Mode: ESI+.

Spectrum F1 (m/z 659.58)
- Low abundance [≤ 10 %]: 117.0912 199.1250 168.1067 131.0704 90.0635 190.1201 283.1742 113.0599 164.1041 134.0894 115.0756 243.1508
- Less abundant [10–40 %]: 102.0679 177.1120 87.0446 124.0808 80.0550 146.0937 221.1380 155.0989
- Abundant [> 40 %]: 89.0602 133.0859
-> Small ions: 133.0859 C6H13O3+, 131.0704 C6H11O3+, 117.0912 C6H13O2+, 89.0602 C4H9O2+, 87.0446 C4H7O2+. It comes off at 302 s.

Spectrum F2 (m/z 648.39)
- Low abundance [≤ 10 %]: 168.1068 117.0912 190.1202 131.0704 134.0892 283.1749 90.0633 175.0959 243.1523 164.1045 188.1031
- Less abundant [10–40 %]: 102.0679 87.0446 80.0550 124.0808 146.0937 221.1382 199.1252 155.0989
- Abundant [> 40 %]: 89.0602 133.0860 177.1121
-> Small ions: 133.0860 C6H13O3+, 131.0704 C6H11O3+, 117.0912 C6H13O2+, 89.0602 C4H9O2+, 87.0446 C4H7O2+. It comes off at 302 s.

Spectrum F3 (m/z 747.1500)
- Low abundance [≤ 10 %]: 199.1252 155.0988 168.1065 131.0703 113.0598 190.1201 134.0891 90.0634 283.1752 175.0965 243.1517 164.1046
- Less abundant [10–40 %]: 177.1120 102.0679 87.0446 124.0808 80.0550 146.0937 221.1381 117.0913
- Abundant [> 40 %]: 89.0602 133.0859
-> Small ions: 133.0859 C6H13O3+, 131.0703 C6H11O3+, 117.0913 C6H13O2+, 113.0598 C6H9O2+, 89.0602 C4H9O2+, 87.0446 C4H7O2+. It comes off at 302 s.

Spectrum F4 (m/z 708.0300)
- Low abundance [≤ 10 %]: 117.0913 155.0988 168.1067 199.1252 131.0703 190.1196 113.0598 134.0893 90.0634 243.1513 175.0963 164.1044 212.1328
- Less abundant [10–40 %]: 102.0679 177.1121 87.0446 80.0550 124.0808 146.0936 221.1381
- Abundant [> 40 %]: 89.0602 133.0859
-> Small ions: 133.0859 C6H13O3+, 131.0703 C6H11O3+, 117.0913 C6H13O2+, 113.0598 C6H9O2+, 89.0602 C4H9O2+, 87.0446 C4H7O2+. It comes off at 303 s.

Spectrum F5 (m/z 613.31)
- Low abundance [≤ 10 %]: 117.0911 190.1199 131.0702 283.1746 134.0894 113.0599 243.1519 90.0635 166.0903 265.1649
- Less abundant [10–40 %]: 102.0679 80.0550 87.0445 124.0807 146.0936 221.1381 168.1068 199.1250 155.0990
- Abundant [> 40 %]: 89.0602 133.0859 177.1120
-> Small ions: 133.0859 C6H13O3+, 131.0702 C6H11O3+, 117.0911 C6H13O2+, 89.0602 C4H9O2+, 87.0445 C4H7O2+. It comes off at 303 s.

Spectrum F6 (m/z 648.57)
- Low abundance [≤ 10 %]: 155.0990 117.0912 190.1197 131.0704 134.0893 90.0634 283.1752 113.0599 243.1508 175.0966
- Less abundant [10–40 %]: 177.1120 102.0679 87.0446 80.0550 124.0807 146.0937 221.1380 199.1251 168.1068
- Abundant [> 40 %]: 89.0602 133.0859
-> Small ions: 133.0859 C6H13O3+, 131.0704 C6H11O3+, 117.0912 C6H13O2+, 89.0602 C4H9O2+, 87.0446 C4H7O2+. It comes off at 303 s.

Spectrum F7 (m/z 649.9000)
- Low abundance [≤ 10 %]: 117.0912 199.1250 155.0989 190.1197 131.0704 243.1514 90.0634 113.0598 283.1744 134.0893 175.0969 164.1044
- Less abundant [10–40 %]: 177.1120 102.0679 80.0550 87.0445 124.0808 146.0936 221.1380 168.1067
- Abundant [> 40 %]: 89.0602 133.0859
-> Small ions: 133.0859 C6H13O3+, 131.0704 C6H11O3+, 117.0912 C6H13O2+, 89.0602 C4H9O2+, 87.0445 C4H7O2+. It comes off at 303 s.

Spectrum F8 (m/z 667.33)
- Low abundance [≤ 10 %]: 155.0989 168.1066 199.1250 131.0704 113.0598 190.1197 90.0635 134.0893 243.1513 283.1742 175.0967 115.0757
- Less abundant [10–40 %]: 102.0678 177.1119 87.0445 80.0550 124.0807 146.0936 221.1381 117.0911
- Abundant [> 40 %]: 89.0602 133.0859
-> Small ions: 133.0859 C6H13O3+, 131.0704 C6H11O3+, 117.0911 C6H13O2+, 89.0602 C4H9O2+, 87.0445 C4H7O2+. It comes off at 304 s.

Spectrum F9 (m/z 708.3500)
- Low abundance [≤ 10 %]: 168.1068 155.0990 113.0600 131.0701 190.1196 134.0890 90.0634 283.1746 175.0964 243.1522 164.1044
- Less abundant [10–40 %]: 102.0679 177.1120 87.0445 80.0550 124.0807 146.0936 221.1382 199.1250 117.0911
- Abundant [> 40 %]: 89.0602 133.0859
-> Small ions: 133.0859 C6H13O3+, 131.0701 C6H11O3+, 117.0911 C6H13O2+, 113.0600 C6H9O2+, 89.0602 C4H9O2+, 87.0445 C4H7O2+. It comes off at 304 s.

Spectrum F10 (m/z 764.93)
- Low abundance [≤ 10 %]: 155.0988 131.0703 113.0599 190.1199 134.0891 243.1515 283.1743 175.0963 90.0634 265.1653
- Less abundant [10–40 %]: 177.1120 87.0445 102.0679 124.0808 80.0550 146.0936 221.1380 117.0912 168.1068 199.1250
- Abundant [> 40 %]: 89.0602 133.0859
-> Small ions: 133.0859 C6H13O3+, 131.0703 C6H11O3+, 117.0912 C6H13O2+, 113.0599 C6H9O2+, 89.0602 C4H9O2+, 87.0445 C4H7O2+. It comes off at 304 s.

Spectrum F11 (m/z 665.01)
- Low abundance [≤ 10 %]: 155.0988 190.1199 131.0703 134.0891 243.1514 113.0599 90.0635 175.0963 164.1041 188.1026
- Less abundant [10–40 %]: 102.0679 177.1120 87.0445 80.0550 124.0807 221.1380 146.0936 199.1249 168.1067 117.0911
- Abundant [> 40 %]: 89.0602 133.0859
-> Small ions: 133.0859 C6H13O3+, 131.0703 C6H11O3+, 117.0911 C6H13O2+, 89.0602 C4H9O2+, 87.0445 C4H7O2+. It comes off at 304 s.

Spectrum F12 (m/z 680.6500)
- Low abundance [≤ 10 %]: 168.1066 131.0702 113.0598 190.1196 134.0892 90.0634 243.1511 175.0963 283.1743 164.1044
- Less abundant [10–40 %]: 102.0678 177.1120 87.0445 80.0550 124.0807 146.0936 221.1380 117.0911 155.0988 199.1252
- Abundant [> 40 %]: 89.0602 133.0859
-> Small ions: 133.0859 C6H13O3+, 131.0702 C6H11O3+, 117.0911 C6H13O2+, 113.0598 C6H9O2+, 89.0602 C4H9O2+, 87.0445 C4H7O2+. It comes off at 304 s.

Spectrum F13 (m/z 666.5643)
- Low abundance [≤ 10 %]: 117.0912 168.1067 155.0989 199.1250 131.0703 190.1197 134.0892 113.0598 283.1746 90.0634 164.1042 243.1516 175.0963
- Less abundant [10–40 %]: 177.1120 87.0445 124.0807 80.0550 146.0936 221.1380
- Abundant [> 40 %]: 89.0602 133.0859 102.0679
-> Small ions: 133.0859 C6H13O3+, 131.0703 C6H11O3+, 117.0912 C6H13O2+, 89.0602 C4H9O2+, 87.0445 C4H7O2+. It comes off at 305 s.

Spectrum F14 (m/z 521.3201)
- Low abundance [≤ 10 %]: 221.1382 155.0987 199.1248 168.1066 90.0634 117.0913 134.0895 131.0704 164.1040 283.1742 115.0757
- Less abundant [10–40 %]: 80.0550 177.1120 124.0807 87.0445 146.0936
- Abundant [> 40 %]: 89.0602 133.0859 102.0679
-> Small ions: 133.0859 C6H13O3+, 89.0602 C4H9O2+, 87.0445 C4H7O2+. It comes off at 305 s.

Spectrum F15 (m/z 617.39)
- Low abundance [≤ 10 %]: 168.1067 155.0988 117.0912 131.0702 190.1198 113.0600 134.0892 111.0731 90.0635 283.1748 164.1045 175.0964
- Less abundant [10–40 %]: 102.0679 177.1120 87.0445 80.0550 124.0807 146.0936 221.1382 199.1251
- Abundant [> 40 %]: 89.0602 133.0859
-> Small ions: 133.0859 C6H13O3+, 131.0702 C6H11O3+, 117.0912 C6H13O2+, 89.0602 C4H9O2+, 87.0445 C4H7O2+. It comes off at 305 s.

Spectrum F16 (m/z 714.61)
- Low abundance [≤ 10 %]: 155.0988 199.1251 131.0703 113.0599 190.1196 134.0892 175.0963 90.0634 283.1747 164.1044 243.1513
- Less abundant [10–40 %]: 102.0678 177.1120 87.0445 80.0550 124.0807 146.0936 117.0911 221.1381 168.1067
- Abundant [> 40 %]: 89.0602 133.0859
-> Small ions: 133.0859 C6H13O3+, 131.0703 C6H11O3+, 117.0911 C6H13O2+, 113.0599 C6H9O2+, 89.0602 C4H9O2+, 87.0445 C4H7O2+. It comes off at 305 s.

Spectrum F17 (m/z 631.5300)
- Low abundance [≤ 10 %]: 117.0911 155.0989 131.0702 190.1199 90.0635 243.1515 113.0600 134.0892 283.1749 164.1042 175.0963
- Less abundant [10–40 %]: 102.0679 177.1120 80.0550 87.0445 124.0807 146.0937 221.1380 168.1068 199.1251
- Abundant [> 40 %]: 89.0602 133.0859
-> Small ions: 133.0859 C6H13O3+, 131.0702 C6H11O3+, 117.0911 C6H13O2+, 89.0602 C4H9O2+, 87.0445 C4H7O2+. It comes off at 305 s.

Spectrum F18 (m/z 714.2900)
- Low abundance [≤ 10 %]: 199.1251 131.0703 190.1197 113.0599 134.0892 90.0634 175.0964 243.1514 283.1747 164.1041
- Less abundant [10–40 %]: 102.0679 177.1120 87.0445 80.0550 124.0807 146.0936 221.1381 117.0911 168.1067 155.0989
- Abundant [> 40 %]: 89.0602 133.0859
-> Small ions: 133.0859 C6H13O3+, 131.0703 C6H11O3+, 117.0911 C6H13O2+, 113.0599 C6H9O2+, 89.0602 C4H9O2+, 87.0445 C4H7O2+. It comes off at 305 s.

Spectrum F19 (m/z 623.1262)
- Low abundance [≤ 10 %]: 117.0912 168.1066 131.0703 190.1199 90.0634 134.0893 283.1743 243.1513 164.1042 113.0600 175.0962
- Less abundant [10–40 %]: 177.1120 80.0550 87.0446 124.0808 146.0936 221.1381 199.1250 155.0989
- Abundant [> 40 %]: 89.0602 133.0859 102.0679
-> Small ions: 133.0859 C6H13O3+, 131.0703 C6H11O3+, 117.0912 C6H13O2+, 89.0602 C4H9O2+, 87.0446 C4H7O2+. It comes off at 306 s.

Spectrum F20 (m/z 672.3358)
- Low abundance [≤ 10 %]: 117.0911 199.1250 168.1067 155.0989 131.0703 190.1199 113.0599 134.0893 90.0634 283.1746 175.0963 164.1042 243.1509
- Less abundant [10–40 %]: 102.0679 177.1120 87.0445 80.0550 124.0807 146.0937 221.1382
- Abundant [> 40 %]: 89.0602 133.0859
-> Small ions: 133.0859 C6H13O3+, 131.0703 C6H11O3+, 117.0911 C6H13O2+, 89.0602 C4H9O2+, 87.0445 C4H7O2+. It comes off at 306 s.

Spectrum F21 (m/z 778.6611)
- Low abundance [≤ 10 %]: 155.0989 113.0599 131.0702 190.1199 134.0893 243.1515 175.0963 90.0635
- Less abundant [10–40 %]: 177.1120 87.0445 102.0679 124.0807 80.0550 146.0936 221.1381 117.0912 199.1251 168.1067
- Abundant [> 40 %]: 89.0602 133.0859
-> Small ions: 133.0859 C6H13O3+, 131.0702 C6H11O3+, 117.0912 C6H13O2+, 113.0599 C6H9O2+, 89.0602 C4H9O2+, 87.0445 C4H7O2+. It comes off at 306 s.

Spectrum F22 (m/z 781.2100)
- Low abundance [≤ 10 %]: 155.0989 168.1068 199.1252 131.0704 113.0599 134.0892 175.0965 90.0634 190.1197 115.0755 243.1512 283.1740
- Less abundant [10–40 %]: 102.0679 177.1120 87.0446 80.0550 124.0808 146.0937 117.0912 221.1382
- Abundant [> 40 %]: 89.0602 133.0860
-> Small ions: 133.0860 C6H13O3+, 131.0704 C6H11O3+, 117.0912 C6H13O2+, 113.0599 C6H9O2+, 89.0602 C4H9O2+, 87.0446 C4H7O2+. It comes off at 306 s.

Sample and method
Source: Homo sapiens
Mass spectrometer: Q Exactive
Method: Q Exactive
Material: feces
Study: AMG SeedGrant
